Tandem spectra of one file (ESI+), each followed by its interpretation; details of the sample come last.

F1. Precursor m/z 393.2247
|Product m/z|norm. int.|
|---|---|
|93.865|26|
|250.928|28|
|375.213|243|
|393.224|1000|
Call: Ion C20H34NaO6+, likely [M+Na]+ of C20H34O6; structure open. Retention 233 s.
Structure candidates for C20H34O6 [M+Na]+, most likely first: Kalmanol, CC1(O)CC2(O)CC(O)C3(O)C(CC(O)C3(C)C)C(C)(O)C3CCC1C32 0.14; 6-keto-PGF1a, CCCCCC(O)C=CC1C(O)CC(O)C1CC(=O)CCCCC(=O)O 0.11; grayanotoxin III, CC1(O)CC23CC(O)C4(O)C(CC(O)C4(C)C)C(C)(O)C2CCC1C3O 0.08; not listed 0.67
Peaks: 375.213 = C20H32NaO5+; 393.224 = precursor

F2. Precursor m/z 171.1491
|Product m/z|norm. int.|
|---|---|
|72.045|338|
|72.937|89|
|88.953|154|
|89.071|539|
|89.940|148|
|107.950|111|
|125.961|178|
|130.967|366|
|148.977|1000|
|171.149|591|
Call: Best ion formula, uncertain: C9H19N2O+. Much of the strong signal is not assigned to this ion. Retention 234 s.

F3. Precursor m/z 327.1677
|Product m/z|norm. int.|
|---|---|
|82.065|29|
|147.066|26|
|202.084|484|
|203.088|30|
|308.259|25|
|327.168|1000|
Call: Ion C17H24N2NaO3+, likely [M+Na]+ of C17H24N2O3; structure open. This scan alone may not settle the call. Retention 234 s.
Peaks: 82.065 = C5H8N+; 202.084 = C10H13NNaO2+; 327.168 = precursor

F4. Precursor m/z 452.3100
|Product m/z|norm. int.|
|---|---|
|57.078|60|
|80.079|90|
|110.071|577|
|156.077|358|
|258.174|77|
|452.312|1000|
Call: Ion C24H42N3O5+, likely [M+H]+ of C24H41N3O5; structure open. This scan alone may not settle the call. Retention 243 s.
Peaks: 110.071 = C5H8N3+; 156.077 = C6H10N3O2+; 452.312 = precursor

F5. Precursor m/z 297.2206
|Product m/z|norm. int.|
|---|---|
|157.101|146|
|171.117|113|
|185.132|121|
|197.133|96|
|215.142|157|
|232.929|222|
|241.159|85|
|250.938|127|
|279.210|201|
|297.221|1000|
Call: Composition C21H29O+; not identified further. This scan alone may not settle the call. Retention 240 s.
Structure candidates, most likely first: Alfaxalone, CC(=O)C1CCC2C3CCC4CC(O)CCC4(C)C3C(=O)CC12C as [M+H-2H2O]+ 0.30; CC=C1CCC2C3CC=C4CC(O)CCC4(C)C3C(=O)CC12C as [M+H-H2O]+ 0.16; C=CC1C=C2CC(O)CCC2(C)C2CCC3(C)C(=O)CCC3C12 as [M+H-H2O]+ 0.07; 16-Dehydropregnenolone, CC(=O)C1=CCC2C3CC=C4CC(O)CCC4(C)C3CCC12C as [M+H-H2O]+ 0.04; not listed 0.43
Peaks: 157.101 = C12H13+; 171.117 = C13H15+; 185.132 = C14H17+; 197.133 = C15H17+; 215.142 = C15H19O+; 241.159 = C17H21O+; 279.210 = C21H27+; 297.221 = precursor

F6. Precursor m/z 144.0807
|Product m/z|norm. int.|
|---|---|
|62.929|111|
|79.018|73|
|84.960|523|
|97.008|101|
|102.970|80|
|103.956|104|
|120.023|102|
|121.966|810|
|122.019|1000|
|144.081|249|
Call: Best ion formula, uncertain: C10H10N+. Possibly formed in the source. Much of the strong signal is not assigned to this ion. Retention 252 s.

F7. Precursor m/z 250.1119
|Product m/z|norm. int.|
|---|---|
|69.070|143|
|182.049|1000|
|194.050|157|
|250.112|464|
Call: Tentatively N-(3-methylbut-2-enyl)-2-methylsulfanyl-7H-purin-6-amine, CSc1nc(NCC=C(C)C)c2[nH]cnc2n1 (C11H15N5S, [M+H]+). Retention 252 s.
Structure candidates for C11H15N5S [M+H]+, most likely first: N-(3-methylbut-2-enyl)-2-methylsulfanyl-7H-purin-6-amine, CSc1nc(NCC=C(C)C)c2[nH]cnc2n1 0.62; not listed 0.38
Peaks: 69.070 = C5H9+; 182.049 = C6H8N5S+; 194.050 = C7H8N5S+; 250.112 = precursor

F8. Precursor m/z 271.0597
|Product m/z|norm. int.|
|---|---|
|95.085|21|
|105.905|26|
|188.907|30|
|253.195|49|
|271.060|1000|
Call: Best ion formula, uncertain: C15H11O5+. Retention 251 s.

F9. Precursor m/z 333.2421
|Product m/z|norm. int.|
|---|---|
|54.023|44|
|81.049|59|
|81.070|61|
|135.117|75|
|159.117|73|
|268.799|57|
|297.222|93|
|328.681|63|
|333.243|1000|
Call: Ion C21H33O3+, likely [M+H]+ of C21H32O3; structure open. Class: Steroids and steroid derivatives. Retention 235 s.
Structure candidates for C21H32O3 [M+H]+, most likely first: 17alpha-hydroxypregnenolone, CC(=O)C1(O)CCC2C3CC=C4CC(O)CCC4(C)C3CCC21C 0.41; oxymetholone, CC12CC(=CO)C(=O)CC1CCC1C2CCC2(C)C1CCC2(C)O 0.11; Alfaxalone, CC(=O)C1CCC2C3CCC4CC(O)CCC4(C)C3C(=O)CC12C 0.09; CC(=O)C1CCC2C3CCC4C5OCC4(CCC5O)C3CCC12C 0.03; not listed 0.36
Peaks: 81.070 = C6H9+; 135.117 = C10H15+; 159.117 = C12H15+; 297.222 = C21H29O+; 333.243 = precursor

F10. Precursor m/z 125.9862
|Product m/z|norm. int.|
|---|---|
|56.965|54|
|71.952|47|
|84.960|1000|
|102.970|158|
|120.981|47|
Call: Probably not a sample metabolite as such: calcium adduct ion, CaC3H4NO2+. Retention 249 s.

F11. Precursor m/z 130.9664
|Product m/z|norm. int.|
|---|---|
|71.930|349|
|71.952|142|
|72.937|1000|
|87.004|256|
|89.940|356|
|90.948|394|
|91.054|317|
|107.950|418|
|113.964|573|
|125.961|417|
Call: Reads as inorganic or metal-containing ion. Retention 239 s.

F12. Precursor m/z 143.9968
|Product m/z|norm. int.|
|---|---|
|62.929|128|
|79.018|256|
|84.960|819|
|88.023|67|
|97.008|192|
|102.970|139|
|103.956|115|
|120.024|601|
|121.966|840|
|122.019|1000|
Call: Reads as inorganic or metal-containing ion. This scan alone may not settle the call. Retention 249 s.

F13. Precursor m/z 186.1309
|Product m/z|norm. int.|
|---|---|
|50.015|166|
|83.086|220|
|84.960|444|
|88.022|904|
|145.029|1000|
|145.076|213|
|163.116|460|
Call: Best ion formula, uncertain: C10H20NS+. This scan alone may not settle the call. Retention 236 s.

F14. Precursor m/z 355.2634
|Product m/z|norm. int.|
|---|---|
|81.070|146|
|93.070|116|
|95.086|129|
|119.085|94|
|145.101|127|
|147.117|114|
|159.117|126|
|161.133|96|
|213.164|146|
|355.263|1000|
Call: Ion C24H35O2+, likely [M+H-2H2O]+ of C24H38O4; structure open. Retention 243 s.
Structure candidates for C24H38O4 [M+H-2H2O]+, most likely first: Apocholic acid, CC(CCC(=O)O)C1CCC2=C3CCC4CC(O)CCC4(C)C3CC(O)C21C 0.23; not listed 0.77
Peaks: 81.070 = C6H9+; 93.070 = C7H9+; 95.086 = C7H11+; 119.085 = C9H11+; 145.101 = C11H13+; 147.117 = C11H15+; 159.117 = C12H15+; 161.133 = C12H17+; 213.164 = C16H21+; 355.263 = precursor

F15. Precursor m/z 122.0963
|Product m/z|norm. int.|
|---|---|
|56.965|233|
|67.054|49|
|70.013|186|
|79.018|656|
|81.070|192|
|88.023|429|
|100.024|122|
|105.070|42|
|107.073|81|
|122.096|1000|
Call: Ion C8H12N+, likely [M+H]+ of C8H11N; structure open. Much of the strong signal is not assigned to this ion. Retention 246 s.

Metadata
Organism: Rattus norvegicus
Acquired on: Q Exactive
Sample metadata: material: cecum; extract: 50% MeOH; method: C18 reverse phase, positive mode, Q Exactive; setting: site MI
Title: CMI - SEED - Cecum Metabolomics
Accession: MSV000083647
